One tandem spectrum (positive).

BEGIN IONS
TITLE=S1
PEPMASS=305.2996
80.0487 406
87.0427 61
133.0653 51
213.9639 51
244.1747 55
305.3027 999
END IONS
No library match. No formula scored well. By mass alone: 87.0427 C4H7O2+, 80.0487 C5H6N+. Retention time: 9.3 min.

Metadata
Organism or sample type: Homo sapiens
Mass spectrometer: maXis
Study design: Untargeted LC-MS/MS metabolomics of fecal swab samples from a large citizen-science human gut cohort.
Clinical group: unhealthy (not otherwise specified)
Extract: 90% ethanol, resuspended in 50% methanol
Material: feces
Title: AmericanGut3K dataset
